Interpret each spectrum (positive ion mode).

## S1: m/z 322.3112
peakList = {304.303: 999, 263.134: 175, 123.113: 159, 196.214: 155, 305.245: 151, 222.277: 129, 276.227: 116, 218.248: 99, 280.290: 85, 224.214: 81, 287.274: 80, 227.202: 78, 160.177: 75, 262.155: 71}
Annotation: Tentative composition C21H40NO+. RT = 476 s

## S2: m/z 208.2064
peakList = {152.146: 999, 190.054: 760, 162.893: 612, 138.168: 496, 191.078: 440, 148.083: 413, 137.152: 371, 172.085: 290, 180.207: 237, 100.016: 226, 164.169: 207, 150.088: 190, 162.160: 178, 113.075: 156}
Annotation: Tentative composition C14H26N+. This scan alone may not settle the call. Some main peaks are unassigned, so the spectrum may be mixed. RT = 684 s

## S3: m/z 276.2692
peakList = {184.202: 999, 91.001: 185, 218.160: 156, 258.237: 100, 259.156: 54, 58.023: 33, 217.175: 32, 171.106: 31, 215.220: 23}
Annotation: Tentative composition C19H34N+. Some main peaks are unassigned, so the spectrum may be mixed. RT = 296 s

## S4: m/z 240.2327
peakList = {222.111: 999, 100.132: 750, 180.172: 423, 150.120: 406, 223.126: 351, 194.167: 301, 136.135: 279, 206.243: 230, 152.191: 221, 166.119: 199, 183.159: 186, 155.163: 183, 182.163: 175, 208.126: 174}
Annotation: Tentative composition C15H30NO+. Some main peaks are unassigned, so the spectrum may be mixed. RT = 665 s

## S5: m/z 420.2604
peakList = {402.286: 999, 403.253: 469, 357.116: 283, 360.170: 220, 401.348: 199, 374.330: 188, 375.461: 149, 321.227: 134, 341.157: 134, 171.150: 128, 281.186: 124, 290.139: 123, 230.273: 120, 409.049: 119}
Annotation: No annotation. RT = 125 s

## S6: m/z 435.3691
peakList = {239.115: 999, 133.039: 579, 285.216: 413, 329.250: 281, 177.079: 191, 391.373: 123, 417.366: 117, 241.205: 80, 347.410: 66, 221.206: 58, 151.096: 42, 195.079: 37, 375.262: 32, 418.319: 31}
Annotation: The ion is C24H51O6+. This scan alone may not settle the call. Some main peaks are unassigned, so the spectrum may be mixed. RT = 405 s

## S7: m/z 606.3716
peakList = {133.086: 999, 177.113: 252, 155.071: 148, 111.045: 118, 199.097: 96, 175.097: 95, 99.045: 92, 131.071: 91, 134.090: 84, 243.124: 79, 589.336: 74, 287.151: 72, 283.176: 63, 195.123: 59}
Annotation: Small ions: 155.071 C8H11O3+, 133.086 C6H13O3+, 131.071 C6H11O3+, 111.045 C6H7O2+, 99.045 C5H7O2+. RT = 149 s

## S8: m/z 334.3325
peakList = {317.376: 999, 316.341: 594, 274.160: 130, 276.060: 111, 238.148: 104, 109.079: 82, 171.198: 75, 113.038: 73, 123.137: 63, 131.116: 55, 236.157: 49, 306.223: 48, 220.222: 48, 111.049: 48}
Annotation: Tentative composition C19H44NO3+. Another ion of the same compound would help confirm this. Some main peaks are unassigned, so the spectrum may be mixed. RT = 673 s

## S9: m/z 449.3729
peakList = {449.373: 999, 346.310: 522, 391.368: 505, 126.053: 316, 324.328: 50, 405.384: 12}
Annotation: [M+Na]+ of C25H50N2O3; a weak lead is carboxymethyl-dimethyl-[3-(octadecanoylamino)propyl]azanium, CCCCCCCCCCCCCCCCCC(=O)NCCC[N+](C)(C)CC(=O)[O-] or something close to it. Estimated probability 0.58. RT = 557 s.
Ranked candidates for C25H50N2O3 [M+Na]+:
- 58% carboxymethyl-dimethyl-[3-(octadecanoylamino)propyl]azanium, CCCCCCCCCCCCCCCCCC(=O)NCCC[N+](C)(C)CC(=O)[O-]
- 42% not listed
Peaks:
- 126.053 = C4H9NNaO2+
- 324.328 = C21H42NO+
- 346.310 = C21H41NNaO+
- 391.368 = C23H48N2NaO+
- 449.373 = precursor

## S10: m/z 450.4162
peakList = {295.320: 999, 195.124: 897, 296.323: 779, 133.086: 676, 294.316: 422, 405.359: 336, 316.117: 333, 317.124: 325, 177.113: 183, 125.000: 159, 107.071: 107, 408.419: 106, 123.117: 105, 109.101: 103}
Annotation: Tentative composition C25H56NO5+. RT = 630 s

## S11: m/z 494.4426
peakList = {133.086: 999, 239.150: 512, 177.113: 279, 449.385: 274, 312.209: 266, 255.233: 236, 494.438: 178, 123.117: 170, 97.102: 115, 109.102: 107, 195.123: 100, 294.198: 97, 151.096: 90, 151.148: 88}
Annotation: Tentative composition C27H60NO6+. Estimated probability 0.58. RT = 617 s.
Peaks:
- 97.102 = C7H13+
- 109.102 = C8H13+
- 123.117 = C9H15+
- 151.096 = C6H15O4+
- 151.148 = C11H19+
- 195.123 = C8H19O5+
- 239.150 = C10H23O6+
- 255.233 = C16H31O2+
- 449.385 = C25H53O6+
- 494.438 = precursor

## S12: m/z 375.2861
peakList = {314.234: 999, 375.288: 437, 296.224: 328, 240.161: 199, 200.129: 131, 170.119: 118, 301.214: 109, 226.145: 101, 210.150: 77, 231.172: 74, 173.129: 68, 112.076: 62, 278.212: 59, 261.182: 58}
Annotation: Tentative composition C19H39N2O5+. Another ion of the same compound would help confirm this. Estimated probability 0.81. RT = 181 s.
Peaks:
- 112.076 = C6H10NO+
- 170.119 = C9H16NO2+
- 173.129 = C8H17N2O2+
- 200.129 = C10H18NO3+
- 231.172 = C11H23N2O3+
- 261.182 = C12H25N2O4+
- 278.212 = C17H28NO2+
- 296.224 = C17H30NO3+
- 301.214 = C15H29N2O4+
- 314.234 = C17H32NO4+
- 375.288 = precursor

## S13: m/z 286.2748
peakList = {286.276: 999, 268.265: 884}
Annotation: Ion C17H36NO2+, likely [M+H]+ of C17H35NO2; structure open. Estimated probability 0.74. RT = 544 s.
Peaks:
- 268.265 = C17H34NO+
- 286.276 = precursor

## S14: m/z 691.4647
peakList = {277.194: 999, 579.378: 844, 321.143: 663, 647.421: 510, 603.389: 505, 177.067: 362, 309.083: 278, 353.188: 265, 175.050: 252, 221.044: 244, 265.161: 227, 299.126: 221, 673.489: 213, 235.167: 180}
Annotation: The ion is C36H67O12+. This scan alone may not settle the call. RT = 342 s

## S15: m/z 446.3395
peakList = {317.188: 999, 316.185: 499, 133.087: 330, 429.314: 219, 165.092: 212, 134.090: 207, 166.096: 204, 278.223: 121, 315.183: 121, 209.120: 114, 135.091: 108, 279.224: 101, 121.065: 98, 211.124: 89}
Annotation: Tentative composition C24H46NO6+. What was isolated is the M+2 isotope of that ion. RT = 375 s

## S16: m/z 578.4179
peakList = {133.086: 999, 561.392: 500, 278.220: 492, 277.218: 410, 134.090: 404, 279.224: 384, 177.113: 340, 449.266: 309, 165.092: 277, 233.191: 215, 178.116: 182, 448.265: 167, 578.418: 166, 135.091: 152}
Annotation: Tentative composition C30H58NO9+. What was isolated is the M+2 isotope of that ion. RT = 363 s

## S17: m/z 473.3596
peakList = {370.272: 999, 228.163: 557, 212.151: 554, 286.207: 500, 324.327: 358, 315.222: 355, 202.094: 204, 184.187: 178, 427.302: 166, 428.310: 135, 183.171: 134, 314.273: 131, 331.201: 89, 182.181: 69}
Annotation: Tentative composition C25H49N2O6+. RT = 388 s

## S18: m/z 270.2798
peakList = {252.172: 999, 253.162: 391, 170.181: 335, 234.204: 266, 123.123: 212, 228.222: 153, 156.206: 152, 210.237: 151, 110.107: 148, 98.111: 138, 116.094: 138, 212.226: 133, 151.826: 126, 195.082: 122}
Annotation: Tentative composition C17H36NO+. Some main peaks are unassigned, so the spectrum may be mixed. RT = 582 s

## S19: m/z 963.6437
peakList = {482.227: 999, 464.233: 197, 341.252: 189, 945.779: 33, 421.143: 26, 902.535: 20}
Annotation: Tentative composition C46H97N2O14P2+. RT = 579 s

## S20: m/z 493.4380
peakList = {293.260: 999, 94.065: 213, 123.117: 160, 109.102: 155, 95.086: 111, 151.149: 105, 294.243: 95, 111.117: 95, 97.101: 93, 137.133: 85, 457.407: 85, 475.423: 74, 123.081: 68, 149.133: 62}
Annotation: Formula candidates: C30H57N2O3+, score 0.65. The first would be C30H56N2O3 as [M+H]+. Assuming C30H57N2O3+: main product ions: 294.243 C18H32NO2+, 293.260 C18H33N2O+, 151.149 C11H19+, 149.133 C11H17+, 137.133 C10H17+, 123.117 C9H15+, 123.081 C8H11O+, 111.117 C8H15+, 109.102 C8H13+, 97.101 C7H13+, 95.086 C7H11+, 94.065 C6H8N+. RT = 717 s

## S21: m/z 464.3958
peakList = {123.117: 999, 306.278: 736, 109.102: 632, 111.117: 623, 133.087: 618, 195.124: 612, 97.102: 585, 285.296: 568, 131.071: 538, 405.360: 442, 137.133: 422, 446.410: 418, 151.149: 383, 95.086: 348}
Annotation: Ion C25H54NO6+, likely [M+NH4]+ of C25H50O6; structure open. Estimated probability 0.76. RT = 673 s.
Peaks:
- 95.086 = C7H11+
- 97.102 = C7H13+
- 109.102 = C8H13+
- 111.117 = C8H15+
- 123.117 = C9H15+
- 131.071 = C6H11O3+
- 137.133 = C10H17+
- 151.149 = C11H19+
- 195.124 = C8H19O5+
- 405.360 = C23H49O5+

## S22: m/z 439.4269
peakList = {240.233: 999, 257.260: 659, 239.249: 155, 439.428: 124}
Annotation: Ion C27H55N2O2+, likely [M+H]+ of C27H54N2O2; structure open. Estimated probability 0.80. RT = 764 s.
Ranked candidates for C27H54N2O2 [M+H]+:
- 22% N-[3-(dodecanoylamino)propyl]dodecanamide, CCCCCCCCCCCC(=O)NCCCNC(=O)CCCCCCCCCCC
- 8% N-[2-(dodecanoylamino)propyl]dodecanamide, CCCCCCCCCCCC(=O)NCC(C)NC(=O)CCCCCCCCCCC
- 70% not listed
Peaks:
- 239.249 = C15H31N2+
- 240.233 = C15H30NO+
- 257.260 = C15H33N2O+
- 439.428 = precursor

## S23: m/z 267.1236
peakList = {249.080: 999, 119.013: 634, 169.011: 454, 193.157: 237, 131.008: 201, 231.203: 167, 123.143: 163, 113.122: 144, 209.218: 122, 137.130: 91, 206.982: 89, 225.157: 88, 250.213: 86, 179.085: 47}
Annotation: The ion is C14H19O5+. This scan alone may not settle the call. Some main peaks are unassigned, so the spectrum may be mixed. RT = 272 s

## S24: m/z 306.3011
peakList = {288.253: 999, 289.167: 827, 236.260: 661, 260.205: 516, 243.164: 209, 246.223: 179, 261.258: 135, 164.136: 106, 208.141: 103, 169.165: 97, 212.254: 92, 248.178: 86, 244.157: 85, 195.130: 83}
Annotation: Tentative composition C17H40NO3+. Another ion of the same compound would help confirm this. Some main peaks are unassigned, so the spectrum may be mixed. RT = 546 s

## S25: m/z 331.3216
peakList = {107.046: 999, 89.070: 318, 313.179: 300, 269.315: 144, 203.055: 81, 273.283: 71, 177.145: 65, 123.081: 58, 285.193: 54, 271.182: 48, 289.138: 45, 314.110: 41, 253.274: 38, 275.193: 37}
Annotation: The ion is C20H43O3+. This scan alone may not settle the call. Some main peaks are unassigned, so the spectrum may be mixed. RT = 748 s

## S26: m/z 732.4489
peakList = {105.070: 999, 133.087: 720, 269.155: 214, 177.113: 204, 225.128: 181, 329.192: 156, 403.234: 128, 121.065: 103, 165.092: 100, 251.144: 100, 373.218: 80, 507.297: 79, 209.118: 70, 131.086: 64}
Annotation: Small ions: 133.087 C6H13O3+, 131.086 C10H11+, 121.065 C8H9O+, 105.070 C8H9+. Formula candidates: C44H62NO8+, score 0.38. RT = 415 s

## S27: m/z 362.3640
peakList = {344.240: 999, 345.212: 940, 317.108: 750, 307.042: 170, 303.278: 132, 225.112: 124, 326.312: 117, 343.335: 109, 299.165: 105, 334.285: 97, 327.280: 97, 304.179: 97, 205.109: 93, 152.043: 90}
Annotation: Tentative composition C21H48NO3+. Another ion of the same compound would help confirm this. Some main peaks are unassigned, so the spectrum may be mixed. RT = 675 s

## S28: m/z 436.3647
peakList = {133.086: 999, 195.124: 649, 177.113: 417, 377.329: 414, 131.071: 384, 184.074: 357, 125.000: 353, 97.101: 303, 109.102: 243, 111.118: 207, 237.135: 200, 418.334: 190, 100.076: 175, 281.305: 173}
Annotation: Formula candidates: C23H50NO6+, score 0.74. Assuming C23H50NO6+: peaks explained: 377.329 C21H45O5+, 237.135 C10H21O6+, 195.124 C8H19O5+, 131.071 C6H11O3+, 111.118 C8H15+, 109.102 C8H13+, 97.101 C7H13+. RT = 552 s

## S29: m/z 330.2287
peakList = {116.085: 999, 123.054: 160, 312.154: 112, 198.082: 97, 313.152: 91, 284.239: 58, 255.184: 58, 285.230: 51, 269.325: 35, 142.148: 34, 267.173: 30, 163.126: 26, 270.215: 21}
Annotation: The ion is C17H32NO5+. This scan alone may not settle the call. Some main peaks are unassigned, so the spectrum may be mixed. RT = 258 s

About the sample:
Organism or sample type: Homo sapiens
MS platform: LTQ Orbitrap Velos
Material: cells
Time: 24 h
Strain: HEK293T-ACE2
Treatment: mock infection
Study: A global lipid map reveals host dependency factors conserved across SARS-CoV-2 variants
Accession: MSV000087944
